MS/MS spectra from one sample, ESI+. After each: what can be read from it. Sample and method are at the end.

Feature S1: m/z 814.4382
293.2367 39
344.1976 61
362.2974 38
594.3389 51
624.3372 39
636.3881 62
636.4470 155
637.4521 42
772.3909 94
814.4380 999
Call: Neutral losses: C3H6 to 772.3909. Formula: undetermined. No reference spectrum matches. Retention 237 s.

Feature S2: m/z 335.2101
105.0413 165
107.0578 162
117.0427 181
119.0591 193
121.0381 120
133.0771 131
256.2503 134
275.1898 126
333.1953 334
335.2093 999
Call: Formula: undetermined. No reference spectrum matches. Retention 48 s.

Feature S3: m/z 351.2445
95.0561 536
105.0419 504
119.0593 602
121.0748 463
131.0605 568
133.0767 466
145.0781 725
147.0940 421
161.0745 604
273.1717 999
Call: Small ions: 131.0605 C8H7N2+. Formula: undetermined. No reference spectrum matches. Retention 49 s.

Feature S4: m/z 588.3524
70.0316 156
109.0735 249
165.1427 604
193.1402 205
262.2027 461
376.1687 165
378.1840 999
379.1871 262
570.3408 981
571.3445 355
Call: Neutral losses: H2O to 570.3408. Formula: undetermined. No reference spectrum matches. Retention 249 s.

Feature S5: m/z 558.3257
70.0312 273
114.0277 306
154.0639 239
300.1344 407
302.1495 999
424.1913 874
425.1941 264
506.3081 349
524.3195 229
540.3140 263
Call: Neutral losses: H2O to 540.3140. Formula: undetermined. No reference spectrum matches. Retention 131 s.

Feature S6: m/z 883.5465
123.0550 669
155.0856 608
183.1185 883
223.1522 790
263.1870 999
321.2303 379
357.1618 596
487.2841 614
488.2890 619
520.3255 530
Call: Small ions: 155.0856 C12H11+, 123.0550 C6H7N2O+. Formula: undetermined. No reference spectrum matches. Retention 89 s.

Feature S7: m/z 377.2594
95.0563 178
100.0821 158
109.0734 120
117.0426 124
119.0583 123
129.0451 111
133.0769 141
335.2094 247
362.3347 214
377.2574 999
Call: Small ions: 129.0451 C8H5N2+. Formula: undetermined. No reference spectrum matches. Retention 236 s.

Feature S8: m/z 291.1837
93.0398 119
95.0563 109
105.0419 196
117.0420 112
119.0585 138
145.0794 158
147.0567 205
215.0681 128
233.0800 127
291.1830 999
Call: Formula: undetermined. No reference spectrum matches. Retention 79 s.

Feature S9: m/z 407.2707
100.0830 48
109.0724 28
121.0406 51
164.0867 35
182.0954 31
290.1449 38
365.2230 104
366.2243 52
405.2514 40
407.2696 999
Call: Neutral losses: C3H6 to 365.2230. Formula: undetermined. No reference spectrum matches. Retention 140 s.

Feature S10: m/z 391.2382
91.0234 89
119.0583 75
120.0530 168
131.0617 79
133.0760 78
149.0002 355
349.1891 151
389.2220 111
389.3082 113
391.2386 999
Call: Small ions: 133.0760 C8H9N2+. Formula: undetermined. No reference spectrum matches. Retention 55 s.

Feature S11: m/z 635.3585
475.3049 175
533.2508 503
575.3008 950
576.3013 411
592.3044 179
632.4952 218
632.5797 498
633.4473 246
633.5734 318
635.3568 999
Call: Formula: undetermined. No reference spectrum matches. Retention 411 s.

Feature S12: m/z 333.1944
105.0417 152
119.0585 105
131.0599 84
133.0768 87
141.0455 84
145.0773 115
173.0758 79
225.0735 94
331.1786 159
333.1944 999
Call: Small ions: 131.0599 C8H7N2+. Formula: undetermined. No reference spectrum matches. Retention 39 s.

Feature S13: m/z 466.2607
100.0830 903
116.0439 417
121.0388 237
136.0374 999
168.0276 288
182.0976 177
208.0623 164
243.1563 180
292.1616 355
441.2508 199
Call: Formula: undetermined. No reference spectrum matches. Retention 66 s.

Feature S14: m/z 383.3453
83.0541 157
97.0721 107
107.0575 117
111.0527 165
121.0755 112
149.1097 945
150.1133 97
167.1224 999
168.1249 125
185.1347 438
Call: Small ions: 121.0755 C7H9N2+. Formula: undetermined. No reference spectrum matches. Retention 378 s.

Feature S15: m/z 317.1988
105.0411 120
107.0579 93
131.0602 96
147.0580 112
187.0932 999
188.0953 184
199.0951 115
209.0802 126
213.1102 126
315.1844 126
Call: Small ions: 131.0602 C8H7N2+. Formula: undetermined. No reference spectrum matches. Retention 103 s.

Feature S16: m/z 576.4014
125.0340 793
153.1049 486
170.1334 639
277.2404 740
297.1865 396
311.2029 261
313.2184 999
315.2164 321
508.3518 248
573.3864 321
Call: Small ions: 125.0340 C5H5N2O2+. Formula: undetermined. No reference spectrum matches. Retention 225 s.

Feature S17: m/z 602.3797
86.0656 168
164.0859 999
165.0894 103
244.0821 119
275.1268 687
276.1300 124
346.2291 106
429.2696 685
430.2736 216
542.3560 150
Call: Neutral losses: C2H4O2 to 542.3560. Formula: undetermined. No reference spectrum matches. Retention 186 s.

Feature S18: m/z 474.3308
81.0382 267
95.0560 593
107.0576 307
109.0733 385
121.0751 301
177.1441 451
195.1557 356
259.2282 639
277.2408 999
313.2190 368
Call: Formula: undetermined. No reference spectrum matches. Retention 164 s.

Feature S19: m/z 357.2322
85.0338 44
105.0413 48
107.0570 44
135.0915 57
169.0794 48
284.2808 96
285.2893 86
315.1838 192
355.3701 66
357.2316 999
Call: Neutral losses: C3H6 to 315.1838. Small ions: 135.0915 C8H11N2+. Formula: undetermined. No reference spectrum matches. Retention 269 s.

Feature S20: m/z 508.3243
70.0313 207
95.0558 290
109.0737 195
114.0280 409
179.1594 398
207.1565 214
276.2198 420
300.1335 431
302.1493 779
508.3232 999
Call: Formula: undetermined. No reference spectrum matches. Retention 223 s.

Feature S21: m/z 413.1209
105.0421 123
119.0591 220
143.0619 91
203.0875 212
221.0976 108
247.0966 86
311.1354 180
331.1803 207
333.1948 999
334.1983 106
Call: Formula: undetermined. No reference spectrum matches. Retention 66 s.

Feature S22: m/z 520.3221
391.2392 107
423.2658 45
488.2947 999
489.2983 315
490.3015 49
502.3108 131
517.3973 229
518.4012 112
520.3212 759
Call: Neutral losses: H2O to 502.3108, CH4O to 488.2947. Formula: undetermined. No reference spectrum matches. Retention 94 s.

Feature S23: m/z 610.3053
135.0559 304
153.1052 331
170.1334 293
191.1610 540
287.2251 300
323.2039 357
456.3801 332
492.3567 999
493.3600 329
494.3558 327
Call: Formula: undetermined. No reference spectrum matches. Retention 273 s.

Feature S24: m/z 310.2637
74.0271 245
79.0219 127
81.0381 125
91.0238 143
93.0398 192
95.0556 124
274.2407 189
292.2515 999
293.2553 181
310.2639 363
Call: Neutral losses: H2O to 292.2515. Formula: undetermined. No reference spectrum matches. Retention 43 s.

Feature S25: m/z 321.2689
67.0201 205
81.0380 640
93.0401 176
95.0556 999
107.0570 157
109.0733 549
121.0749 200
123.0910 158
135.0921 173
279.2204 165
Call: Neutral losses: C3H6 to 279.2204. Formula: undetermined. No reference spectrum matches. Retention 275 s.

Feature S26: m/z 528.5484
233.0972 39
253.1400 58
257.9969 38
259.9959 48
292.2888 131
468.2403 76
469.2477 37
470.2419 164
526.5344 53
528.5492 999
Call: Formula: undetermined. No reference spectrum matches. Retention 446 s.

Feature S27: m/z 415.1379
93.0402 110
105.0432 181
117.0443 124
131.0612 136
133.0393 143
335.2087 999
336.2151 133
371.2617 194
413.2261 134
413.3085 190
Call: Small ions: 117.0443 C7H5N2+. Formula: undetermined. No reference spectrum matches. Retention 91 s.

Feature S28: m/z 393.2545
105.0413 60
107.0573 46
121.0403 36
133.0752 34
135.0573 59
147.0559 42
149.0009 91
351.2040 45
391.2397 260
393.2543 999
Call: Formula: undetermined. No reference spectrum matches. Retention 48 s.

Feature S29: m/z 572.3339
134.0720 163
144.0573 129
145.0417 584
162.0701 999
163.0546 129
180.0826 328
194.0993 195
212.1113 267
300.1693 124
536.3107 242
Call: Neutral losses: 2 H2O to 536.3107. Small ions: 163.0546 C13H7+. Formula: undetermined. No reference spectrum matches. Retention 216 s.

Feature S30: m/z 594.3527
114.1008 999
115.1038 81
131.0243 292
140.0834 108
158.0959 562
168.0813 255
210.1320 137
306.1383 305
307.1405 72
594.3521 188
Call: Small ions: 168.0813 C12H10N+, 158.0959 C11H12N+. Formula: undetermined. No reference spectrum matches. Retention 69 s.

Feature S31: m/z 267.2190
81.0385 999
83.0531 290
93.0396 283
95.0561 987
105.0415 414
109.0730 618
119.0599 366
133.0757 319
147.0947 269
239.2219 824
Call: Formula: undetermined. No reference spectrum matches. Retention 213 s.

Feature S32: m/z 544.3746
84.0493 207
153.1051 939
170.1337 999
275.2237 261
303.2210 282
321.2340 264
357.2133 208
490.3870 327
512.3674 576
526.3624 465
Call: Neutral losses: H2O to 526.3624. Formula: undetermined. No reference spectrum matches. Retention 289 s.

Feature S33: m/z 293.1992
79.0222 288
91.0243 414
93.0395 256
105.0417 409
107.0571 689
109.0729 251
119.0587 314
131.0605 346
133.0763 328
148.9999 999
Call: Small ions: 133.0763 C8H9N2+, 131.0605 C8H7N2+. Formula: undetermined. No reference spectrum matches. Retention 60 s.

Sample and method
Organism or sample type: Moorena bouillonii
Instrument: impact HD
Shrimp association: nonshrimp
Latitude and longitude as deposited: 13.45 N, 144.66 E
Material: cyanobacterial biomass
Extract: dichloromethane-methanol (2:1)
Setting: Guam
Study: Moorena bouillonii extracts
